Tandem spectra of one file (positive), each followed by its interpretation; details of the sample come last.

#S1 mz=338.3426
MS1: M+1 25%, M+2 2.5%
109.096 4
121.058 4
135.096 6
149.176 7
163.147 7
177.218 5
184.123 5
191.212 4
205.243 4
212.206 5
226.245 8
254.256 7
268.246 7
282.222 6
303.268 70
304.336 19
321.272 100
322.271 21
Tentative composition C22H44NO+. A better scan would help confirm this. Some main peaks are unassigned, so the spectrum may be mixed. Retention 52.6 min. CE 35.

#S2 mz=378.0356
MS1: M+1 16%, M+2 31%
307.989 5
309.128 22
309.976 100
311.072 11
Likely inorganic or metal-containing ion. A better scan would help confirm this. Confidence 0.78. Retention 52.6 min. CE 35.

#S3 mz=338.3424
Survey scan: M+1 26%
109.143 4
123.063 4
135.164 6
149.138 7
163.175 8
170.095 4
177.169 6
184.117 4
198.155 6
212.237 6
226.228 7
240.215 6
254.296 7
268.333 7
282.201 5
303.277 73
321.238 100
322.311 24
Tentative composition C22H44NO+. A better scan would help confirm this. Some main peaks are unassigned, so the spectrum may be mixed. Retention 52.6 min. CE 35.

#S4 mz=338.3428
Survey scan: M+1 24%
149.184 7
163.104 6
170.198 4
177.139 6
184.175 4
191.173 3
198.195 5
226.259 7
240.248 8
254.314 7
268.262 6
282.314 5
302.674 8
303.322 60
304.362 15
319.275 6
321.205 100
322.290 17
Tentative composition C22H44NO+. A better scan would help confirm this. Some main peaks are unassigned, so the spectrum may be mixed. Retention 52.8 min. CE 35.

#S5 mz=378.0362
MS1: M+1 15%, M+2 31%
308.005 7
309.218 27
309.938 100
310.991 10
Likely inorganic or metal-containing ion. A better scan would help confirm this. Confidence 0.78. Retention 52.6 min. CE 35.

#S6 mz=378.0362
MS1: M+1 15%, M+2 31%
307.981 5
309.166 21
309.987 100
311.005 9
Likely inorganic or metal-containing ion. A better scan would help confirm this. Confidence 0.78. Retention 52.8 min. CE 35.

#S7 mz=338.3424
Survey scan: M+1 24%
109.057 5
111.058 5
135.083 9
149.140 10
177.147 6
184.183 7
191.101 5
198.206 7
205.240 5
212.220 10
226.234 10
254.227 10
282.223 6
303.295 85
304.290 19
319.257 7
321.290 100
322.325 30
Tentative composition C22H44NO+. A better scan would help confirm this. Some main peaks are unassigned, so the spectrum may be mixed. Retention 52.8 min. CE 35.

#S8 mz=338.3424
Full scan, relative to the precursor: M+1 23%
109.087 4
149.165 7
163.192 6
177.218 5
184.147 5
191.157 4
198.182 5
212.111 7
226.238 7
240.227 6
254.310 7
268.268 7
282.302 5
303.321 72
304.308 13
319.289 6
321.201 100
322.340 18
Tentative composition C22H44NO+. A better scan would help confirm this. Some main peaks are unassigned, so the spectrum may be mixed. Retention 52.8 min. CE 35.

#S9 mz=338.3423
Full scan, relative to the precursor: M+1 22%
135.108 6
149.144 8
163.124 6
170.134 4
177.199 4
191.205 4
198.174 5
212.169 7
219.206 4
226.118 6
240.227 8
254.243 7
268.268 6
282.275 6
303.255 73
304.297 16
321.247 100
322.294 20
Tentative composition C22H44NO+. A better scan would help confirm this. Some main peaks are unassigned, so the spectrum may be mixed. Retention 52.6 min. CE 35.

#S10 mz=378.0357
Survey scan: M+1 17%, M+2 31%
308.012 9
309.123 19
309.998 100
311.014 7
Likely inorganic or metal-containing ion. A better scan would help confirm this. Confidence 0.78. Retention 52.7 min. CE 35.

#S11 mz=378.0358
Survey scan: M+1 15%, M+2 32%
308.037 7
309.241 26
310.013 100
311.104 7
Likely inorganic or metal-containing ion. A better scan would help confirm this. Confidence 0.78. Retention 52.9 min. CE 35.

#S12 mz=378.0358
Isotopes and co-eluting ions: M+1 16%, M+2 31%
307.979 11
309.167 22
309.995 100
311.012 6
Likely inorganic or metal-containing ion. A better scan would help confirm this. Confidence 0.78. Retention 52.6 min. CE 35.

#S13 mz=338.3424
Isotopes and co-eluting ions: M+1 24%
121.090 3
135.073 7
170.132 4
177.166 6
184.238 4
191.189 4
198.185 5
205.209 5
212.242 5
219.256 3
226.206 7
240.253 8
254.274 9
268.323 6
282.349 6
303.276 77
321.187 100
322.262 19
Tentative composition C22H44NO+. A better scan would help confirm this. Some main peaks are unassigned, so the spectrum may be mixed. Retention 52.8 min. CE 35.

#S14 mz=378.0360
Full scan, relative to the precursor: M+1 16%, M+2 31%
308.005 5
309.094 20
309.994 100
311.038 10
Likely inorganic or metal-containing ion. A better scan would help confirm this. Confidence 0.78. Retention 52.7 min. CE 35.

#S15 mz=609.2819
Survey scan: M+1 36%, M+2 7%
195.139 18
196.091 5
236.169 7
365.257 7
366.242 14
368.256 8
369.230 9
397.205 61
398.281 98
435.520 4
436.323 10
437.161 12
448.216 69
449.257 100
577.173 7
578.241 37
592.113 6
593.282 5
Tentatively Reserpine, COC(=O)C1C2CC3c4[nH]c5cc(OC)ccc5c4CCN3CC2CC(OC(=O)c2cc(OC)c(OC)c(OC)c2)C1OC (C33H40N2O9, [M+H]+). A better scan would help confirm this. Confidence 0.52. Retention 52.6 min. CE 35.
Possible structures for C33H40N2O9 [M+H]+ (probability): 0.52 Reserpine, COC(=O)C1C2CC3c4[nH]c5cc(OC)ccc5c4CCN3CC2CC(OC(=O)c2cc(OC)c(OC)c(OC)c2)C1OC; 0.19 Methoserpidine, COC(=O)C1C2CC3c4[nH]c5ccc(OC)cc5c4CCN3CC2CC(OC(=O)c2cc(OC)c(OC)c(OC)c2)C1OC; 0.29 not listed
Annotated peaks: 195.139 C12H19O2+; 365.257 C24H33N2O+; 366.242 C24H32NO2+; 437.161 C25H25O7+; 578.241 C32H36NO9+

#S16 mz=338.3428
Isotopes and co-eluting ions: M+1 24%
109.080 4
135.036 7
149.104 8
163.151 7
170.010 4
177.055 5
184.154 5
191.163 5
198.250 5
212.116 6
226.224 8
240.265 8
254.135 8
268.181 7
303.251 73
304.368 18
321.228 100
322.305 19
Tentative composition C22H44NO+. A better scan would help confirm this. Some main peaks are unassigned, so the spectrum may be mixed. Retention 52.7 min. CE 35.

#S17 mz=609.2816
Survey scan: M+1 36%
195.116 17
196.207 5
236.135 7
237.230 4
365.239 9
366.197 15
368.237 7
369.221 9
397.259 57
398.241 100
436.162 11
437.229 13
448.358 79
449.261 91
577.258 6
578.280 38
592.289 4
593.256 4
Tentatively Reserpine, COC(=O)C1C2CC3c4[nH]c5cc(OC)ccc5c4CCN3CC2CC(OC(=O)c2cc(OC)c(OC)c(OC)c2)C1OC (C33H40N2O9, [M+H]+). A better scan would help confirm this. Confidence 0.53. Retention 52.9 min. CE 35.
Possible structures for C33H40N2O9 [M+H]+ (probability): 0.53 Reserpine, COC(=O)C1C2CC3c4[nH]c5cc(OC)ccc5c4CCN3CC2CC(OC(=O)c2cc(OC)c(OC)c(OC)c2)C1OC; 0.07 Methoserpidine, COC(=O)C1C2CC3c4[nH]c5ccc(OC)cc5c4CCN3CC2CC(OC(=O)c2cc(OC)c(OC)c(OC)c2)C1OC; 0.40 not listed
Annotated peaks: 195.116 C15H15+; 196.207 C13H26N+; 368.237 C27H30N+; 436.162 C21H26NO9+; 577.258 C32H37N2O8+

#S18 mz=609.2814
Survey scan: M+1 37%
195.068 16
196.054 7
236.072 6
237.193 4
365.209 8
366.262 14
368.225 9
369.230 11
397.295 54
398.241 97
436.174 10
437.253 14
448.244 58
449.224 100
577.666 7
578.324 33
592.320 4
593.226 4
Tentatively Reserpine, COC(=O)C1C2CC3c4[nH]c5cc(OC)ccc5c4CCN3CC2CC(OC(=O)c2cc(OC)c(OC)c(OC)c2)C1OC (C33H40N2O9, [M+H]+). A better scan would help confirm this. Confidence 0.58. Retention 52.8 min. CE 35.
Possible structures for C33H40N2O9 [M+H]+ (probability): 0.58 Reserpine, COC(=O)C1C2CC3c4[nH]c5cc(OC)ccc5c4CCN3CC2CC(OC(=O)c2cc(OC)c(OC)c(OC)c2)C1OC; 0.18 Methoserpidine, COC(=O)C1C2CC3c4[nH]c5ccc(OC)cc5c4CCN3CC2CC(OC(=O)c2cc(OC)c(OC)c(OC)c2)C1OC; 0.24 not listed
Annotated peaks: 236.072 C15H10NO2+; 436.174 C25H26NO6+

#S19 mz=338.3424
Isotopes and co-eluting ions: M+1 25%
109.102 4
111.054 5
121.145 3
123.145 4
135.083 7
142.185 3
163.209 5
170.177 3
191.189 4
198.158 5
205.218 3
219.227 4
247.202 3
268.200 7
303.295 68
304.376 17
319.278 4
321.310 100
Tentative composition C22H44NO+. A better scan would help confirm this. Some main peaks are unassigned, so the spectrum may be mixed. Retention 52.9 min. CE 35.

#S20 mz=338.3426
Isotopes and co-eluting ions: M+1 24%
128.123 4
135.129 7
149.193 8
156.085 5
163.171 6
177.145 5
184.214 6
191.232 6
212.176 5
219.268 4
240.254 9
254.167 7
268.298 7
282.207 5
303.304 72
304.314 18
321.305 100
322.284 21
Tentative composition C22H44NO+. A better scan would help confirm this. Retention 52.7 min. CE 35.

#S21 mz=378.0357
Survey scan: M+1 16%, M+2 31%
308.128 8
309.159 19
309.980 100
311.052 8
Likely inorganic or metal-containing ion. A better scan would help confirm this. Confidence 0.78. Retention 52.7 min. CE 35.

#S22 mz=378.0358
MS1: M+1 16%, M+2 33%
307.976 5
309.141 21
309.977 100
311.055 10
Likely inorganic or metal-containing ion. Confidence 0.80. Retention 52.8 min. CE 35.

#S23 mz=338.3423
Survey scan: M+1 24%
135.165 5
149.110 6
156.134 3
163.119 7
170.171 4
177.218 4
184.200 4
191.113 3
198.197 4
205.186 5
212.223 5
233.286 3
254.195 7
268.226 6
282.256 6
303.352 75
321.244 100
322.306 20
Tentative composition C22H44NO+. A better scan would help confirm this. Some main peaks are unassigned, so the spectrum may be mixed. Retention 52.7 min. CE 35.

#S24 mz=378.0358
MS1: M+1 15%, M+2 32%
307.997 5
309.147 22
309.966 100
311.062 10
Likely inorganic or metal-containing ion. A better scan would help confirm this. Confidence 0.78. Retention 52.8 min. CE 35.

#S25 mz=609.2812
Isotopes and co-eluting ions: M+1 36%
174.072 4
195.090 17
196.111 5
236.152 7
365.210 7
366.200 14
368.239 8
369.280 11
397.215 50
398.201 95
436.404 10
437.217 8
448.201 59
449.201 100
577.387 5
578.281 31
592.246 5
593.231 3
Tentatively Reserpine, COC(=O)C1C2CC3c4[nH]c5cc(OC)ccc5c4CCN3CC2CC(OC(=O)c2cc(OC)c(OC)c(OC)c2)C1OC (C33H40N2O9, [M+H]+). A better scan would help confirm this. Confidence 0.52. Retention 52.6 min. CE 35.
Possible structures for C33H40N2O9 [M+H]+ (probability): 0.52 Reserpine, COC(=O)C1C2CC3c4[nH]c5cc(OC)ccc5c4CCN3CC2CC(OC(=O)c2cc(OC)c(OC)c(OC)c2)C1OC; 0.19 Methoserpidine, COC(=O)C1C2CC3c4[nH]c5ccc(OC)cc5c4CCN3CC2CC(OC(=O)c2cc(OC)c(OC)c(OC)c2)C1OC; 0.29 not listed
Annotated peaks: 195.090 C13H11N2+; 196.111 C14H14N+; 368.239 C27H30N+; 369.280 C25H37O2+; 437.217 C23H33O8+

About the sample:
Listed for the study as a whole: Jatropha curcas, blank sample
Instrument: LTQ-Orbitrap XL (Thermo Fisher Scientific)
This injection: isolate: KDRI2022_SE15_JC0004; organism: Jatropha curcas; tissue: fruit; dev stage: stage 4
Study: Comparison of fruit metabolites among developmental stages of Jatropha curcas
